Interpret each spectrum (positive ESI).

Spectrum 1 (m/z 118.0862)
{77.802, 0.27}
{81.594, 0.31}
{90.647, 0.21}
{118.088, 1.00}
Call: Ion formula probably C5H12NO2+. A better scan would help confirm this. It comes off at 170 s.

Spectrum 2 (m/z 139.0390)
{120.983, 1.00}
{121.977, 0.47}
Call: Ion formula probably C7H7O3+. A better scan would help confirm this. Much of the strong signal is not assigned to this ion. It comes off at 180 s.

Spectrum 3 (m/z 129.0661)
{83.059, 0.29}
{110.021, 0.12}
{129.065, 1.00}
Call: The ion is C5H9N2O2+. A better scan would help confirm this. (p = 0.91). It comes off at 176 s.
Fragment ions: 129.065: C5H9N2O2+ precursor; 83.059: C4H7N2+
Structure candidates, most likely first: pyroglutamine, NC1CCC(=O)NC1=O as [M+H]+, p=5%; NC(=O)C1CC(O)C=N1 as [M+H]+ (in silico), p=4%; Glutamine, NC(=O)CCC(N)C(=O)O as [M+H-H2O]+, p=3%; something else, p=88%

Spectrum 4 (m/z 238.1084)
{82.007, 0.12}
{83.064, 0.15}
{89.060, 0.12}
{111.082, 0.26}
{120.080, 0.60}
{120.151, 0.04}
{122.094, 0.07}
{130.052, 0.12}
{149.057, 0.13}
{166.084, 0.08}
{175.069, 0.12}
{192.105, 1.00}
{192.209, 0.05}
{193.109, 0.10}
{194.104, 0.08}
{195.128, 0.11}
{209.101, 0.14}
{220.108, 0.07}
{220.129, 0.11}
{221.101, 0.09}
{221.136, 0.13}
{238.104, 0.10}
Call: The ion is C12H16NO4+. It comes off at 174 s.

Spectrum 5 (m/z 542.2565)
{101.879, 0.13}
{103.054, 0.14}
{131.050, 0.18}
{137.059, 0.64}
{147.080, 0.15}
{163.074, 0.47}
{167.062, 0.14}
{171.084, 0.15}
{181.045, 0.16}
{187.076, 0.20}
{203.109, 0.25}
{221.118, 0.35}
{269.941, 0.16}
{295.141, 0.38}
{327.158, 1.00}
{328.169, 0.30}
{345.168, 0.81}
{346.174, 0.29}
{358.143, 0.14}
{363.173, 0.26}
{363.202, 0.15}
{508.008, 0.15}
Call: Ion formula probably C26H40NO11+. It comes off at 183 s.

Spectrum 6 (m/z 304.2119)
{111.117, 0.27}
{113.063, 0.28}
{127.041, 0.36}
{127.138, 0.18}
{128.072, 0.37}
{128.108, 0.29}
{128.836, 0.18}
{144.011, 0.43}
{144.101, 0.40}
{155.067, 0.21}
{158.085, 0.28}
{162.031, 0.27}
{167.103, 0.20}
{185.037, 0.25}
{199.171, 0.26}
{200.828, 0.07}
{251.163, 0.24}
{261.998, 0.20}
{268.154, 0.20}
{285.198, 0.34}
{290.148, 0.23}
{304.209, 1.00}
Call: Small ions: 128.108 C7H14NO+, 128.072 C6H10NO2+, 111.117 C8H15+. No confident formula. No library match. It comes off at 180 s.

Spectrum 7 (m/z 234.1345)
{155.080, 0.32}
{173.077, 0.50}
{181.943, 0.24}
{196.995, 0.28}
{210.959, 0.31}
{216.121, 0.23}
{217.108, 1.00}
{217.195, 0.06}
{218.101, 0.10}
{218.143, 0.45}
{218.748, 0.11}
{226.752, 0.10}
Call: Ion formula probably C10H20NO5+. It comes off at 172 s.

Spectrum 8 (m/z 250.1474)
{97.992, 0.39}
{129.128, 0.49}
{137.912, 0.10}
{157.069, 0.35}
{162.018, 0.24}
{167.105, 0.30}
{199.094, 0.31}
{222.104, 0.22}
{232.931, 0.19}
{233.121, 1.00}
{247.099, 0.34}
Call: Precursor loses NH3 to 233.121. Candidate ion formulas, none certain: C11H24NO3S+, score 0.74. The first would be C11H23NO3S as [M+H]+. Assuming C11H24NO3S+: main product ions: 233.121 C11H21O3S+, 167.105 C10H15O2+, 157.069 C8H13OS+, 129.128 C8H17O+. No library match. It comes off at 178 s.

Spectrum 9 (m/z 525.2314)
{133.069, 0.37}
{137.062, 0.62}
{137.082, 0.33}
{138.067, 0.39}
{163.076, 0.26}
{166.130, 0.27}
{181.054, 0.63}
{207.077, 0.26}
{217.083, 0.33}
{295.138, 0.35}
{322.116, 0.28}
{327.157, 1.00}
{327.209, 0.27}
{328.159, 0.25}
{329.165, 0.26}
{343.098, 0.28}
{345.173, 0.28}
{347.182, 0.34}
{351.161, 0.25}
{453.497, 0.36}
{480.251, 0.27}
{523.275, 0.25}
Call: Ion formula probably C26H37O11+. A better scan would help confirm this. Much of the strong signal is not assigned to this ion. It comes off at 184 s.

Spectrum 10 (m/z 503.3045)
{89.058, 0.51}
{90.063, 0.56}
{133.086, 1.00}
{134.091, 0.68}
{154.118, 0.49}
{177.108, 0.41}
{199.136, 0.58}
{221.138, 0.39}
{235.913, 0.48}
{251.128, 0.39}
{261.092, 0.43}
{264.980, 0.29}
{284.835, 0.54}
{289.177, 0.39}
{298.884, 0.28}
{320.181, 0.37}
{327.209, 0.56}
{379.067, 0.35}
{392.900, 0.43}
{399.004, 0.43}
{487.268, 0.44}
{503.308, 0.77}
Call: The ion is C22H47O12+. A better scan would help confirm this. Much of the strong signal is not assigned to this ion. It comes off at 171 s.

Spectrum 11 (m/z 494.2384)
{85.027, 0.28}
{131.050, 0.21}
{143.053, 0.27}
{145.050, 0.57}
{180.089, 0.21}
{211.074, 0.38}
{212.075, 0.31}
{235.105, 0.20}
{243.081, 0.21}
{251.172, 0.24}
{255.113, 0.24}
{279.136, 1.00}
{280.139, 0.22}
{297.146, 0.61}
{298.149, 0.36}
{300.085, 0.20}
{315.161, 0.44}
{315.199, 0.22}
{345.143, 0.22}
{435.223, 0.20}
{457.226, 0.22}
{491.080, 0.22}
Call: Ion formula probably C25H36NO9+. (p = 0.58). It comes off at 168 s.
Fragment ions: 298.149: C11H24NO8+; 297.146: C19H21O3+; 243.081: C18H11O+; 212.075: C6H14NO7+; 211.074: C14H11O2+; 145.050: C6H9O4+; 131.050: C9H7O+

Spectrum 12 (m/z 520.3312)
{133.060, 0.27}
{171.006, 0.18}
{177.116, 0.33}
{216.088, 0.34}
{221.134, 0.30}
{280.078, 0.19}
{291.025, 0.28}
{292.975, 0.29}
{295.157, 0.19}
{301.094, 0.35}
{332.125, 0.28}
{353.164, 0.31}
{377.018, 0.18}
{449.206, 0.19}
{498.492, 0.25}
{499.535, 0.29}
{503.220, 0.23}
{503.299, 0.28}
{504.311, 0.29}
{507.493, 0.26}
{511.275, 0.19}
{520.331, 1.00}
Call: Ion formula probably C22H50NO12+. A better scan would help confirm this. Much of the strong signal is not assigned to this ion. It comes off at 173 s.

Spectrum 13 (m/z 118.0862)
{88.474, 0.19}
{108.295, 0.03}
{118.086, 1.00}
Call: Ion formula probably C5H12NO2+. A better scan would help confirm this. It comes off at 171 s.

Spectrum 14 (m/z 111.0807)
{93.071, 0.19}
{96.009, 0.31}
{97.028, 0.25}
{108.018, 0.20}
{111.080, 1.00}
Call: Ion formula probably C7H11O+. Possibly formed in the source. It comes off at 176 s.

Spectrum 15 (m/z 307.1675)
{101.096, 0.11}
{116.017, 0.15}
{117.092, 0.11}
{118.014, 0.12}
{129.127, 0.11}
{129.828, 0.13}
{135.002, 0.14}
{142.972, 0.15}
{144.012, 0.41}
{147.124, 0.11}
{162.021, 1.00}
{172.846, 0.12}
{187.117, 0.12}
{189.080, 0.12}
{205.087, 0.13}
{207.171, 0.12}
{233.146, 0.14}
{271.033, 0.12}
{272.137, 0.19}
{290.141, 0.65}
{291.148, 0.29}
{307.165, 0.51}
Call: Precursor loses NH3 to 290.141. Candidate ion formulas, none certain: C13H27N2O4S+, score 0.58. The first would be C13H26N2O4S as [M+H]+. Assuming C13H27N2O4S+: main product ions: 290.141 C13H24NO4S+, 207.171 C9H23N2O3+, 205.087 C9H17O3S+, 162.021 C5H8NO3S+, 144.012 C5H6NO2S+, 129.127 C8H17O+, 118.014 C3H4NO4+, 117.092 C6H13O2+, 116.017 C4H6NOS+, 101.096 C6H13O+. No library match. It comes off at 182 s.

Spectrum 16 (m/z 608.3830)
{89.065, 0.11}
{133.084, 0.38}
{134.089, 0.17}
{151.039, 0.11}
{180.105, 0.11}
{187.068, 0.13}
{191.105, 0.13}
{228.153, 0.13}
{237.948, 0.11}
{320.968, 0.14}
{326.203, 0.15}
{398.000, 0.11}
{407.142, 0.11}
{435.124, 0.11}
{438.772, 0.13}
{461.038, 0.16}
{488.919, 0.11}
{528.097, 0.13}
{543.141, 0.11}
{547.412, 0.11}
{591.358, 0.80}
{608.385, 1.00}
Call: The ion is C26H58NO14+. A better scan would help confirm this. It comes off at 181 s.

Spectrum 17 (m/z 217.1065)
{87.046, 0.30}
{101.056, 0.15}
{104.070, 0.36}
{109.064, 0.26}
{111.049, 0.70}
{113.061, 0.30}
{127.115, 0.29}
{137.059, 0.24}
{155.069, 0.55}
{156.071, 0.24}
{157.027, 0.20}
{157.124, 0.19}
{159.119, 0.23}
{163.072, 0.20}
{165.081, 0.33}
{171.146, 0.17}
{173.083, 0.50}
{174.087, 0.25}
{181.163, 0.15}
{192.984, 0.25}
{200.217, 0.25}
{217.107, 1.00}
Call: The ion is C10H17O5+. A better scan would help confirm this. Much of the strong signal is not assigned to this ion. It comes off at 172 s.

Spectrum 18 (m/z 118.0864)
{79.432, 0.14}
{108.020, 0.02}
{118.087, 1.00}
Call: Ion formula probably C5H12NO2+. A better scan would help confirm this. It comes off at 180 s.

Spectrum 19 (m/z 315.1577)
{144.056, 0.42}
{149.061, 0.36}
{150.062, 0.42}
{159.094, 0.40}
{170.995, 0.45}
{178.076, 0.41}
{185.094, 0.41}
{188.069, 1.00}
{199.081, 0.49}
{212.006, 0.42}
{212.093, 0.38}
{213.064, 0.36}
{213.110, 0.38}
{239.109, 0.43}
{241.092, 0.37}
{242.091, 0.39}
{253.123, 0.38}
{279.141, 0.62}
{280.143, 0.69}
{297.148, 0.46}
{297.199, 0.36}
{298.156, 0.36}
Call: The ion is C19H23O4+. A better scan would help confirm this. Much of the strong signal is not assigned to this ion. It comes off at 169 s.

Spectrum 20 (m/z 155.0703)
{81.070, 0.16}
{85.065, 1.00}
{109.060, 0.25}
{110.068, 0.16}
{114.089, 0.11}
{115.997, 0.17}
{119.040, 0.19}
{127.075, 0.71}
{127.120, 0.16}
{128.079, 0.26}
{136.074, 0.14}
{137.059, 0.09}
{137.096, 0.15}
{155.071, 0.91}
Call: The ion is C8H11O3+. A better scan would help confirm this. (p = 0.98). It comes off at 179 s.
Fragment ions: 155.071: C8H11O3+ precursor; 137.059: C8H9O2+; 127.075: C7H11O2+; 85.065: C5H9O+; 81.070: C6H9+

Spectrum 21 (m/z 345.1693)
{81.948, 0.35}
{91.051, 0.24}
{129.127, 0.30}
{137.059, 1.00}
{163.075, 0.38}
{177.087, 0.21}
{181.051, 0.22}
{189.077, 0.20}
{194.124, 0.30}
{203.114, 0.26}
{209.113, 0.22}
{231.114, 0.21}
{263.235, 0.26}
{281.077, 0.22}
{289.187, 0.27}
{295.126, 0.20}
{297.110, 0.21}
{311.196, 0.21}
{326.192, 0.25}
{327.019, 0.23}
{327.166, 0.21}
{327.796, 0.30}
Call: Ion formula probably C20H25O5+. Much of the strong signal is not assigned to this ion. It comes off at 184 s.

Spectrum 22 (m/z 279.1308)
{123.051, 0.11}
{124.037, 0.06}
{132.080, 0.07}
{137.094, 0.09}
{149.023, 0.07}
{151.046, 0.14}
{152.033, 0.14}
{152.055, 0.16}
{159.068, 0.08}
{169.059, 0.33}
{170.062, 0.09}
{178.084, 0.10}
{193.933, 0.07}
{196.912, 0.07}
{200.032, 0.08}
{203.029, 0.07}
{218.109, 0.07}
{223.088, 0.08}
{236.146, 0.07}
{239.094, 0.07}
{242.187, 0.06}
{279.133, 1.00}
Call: Likely formula C12H20N2O4 ([M+Na]+, ion C12H20N2NaO4+). Class: Carboxylic acids and derivatives. A better scan would help confirm this. (p = 0.83). It comes off at 174 s.
Fragment ions: 279.133: C12H20N2NaO4+ precursor; 178.084: C8H13NNaO2+; 169.059: C5H10N2NaO3+; 151.046: C5H8N2NaO2+; 149.023: C8H5O3+; 137.094: C7H14NaO+; 132.080: C9H10N+; 124.037: C4H7NNaO2+

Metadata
Species: Homo sapiens
Mass spectrometer: maXis
Clinical group: healthy
Time: week 1.5
Material: skin swab, Armpit
Method: C18 positive ESI, maXis Q-TOF
Treatment: no beauty products
Data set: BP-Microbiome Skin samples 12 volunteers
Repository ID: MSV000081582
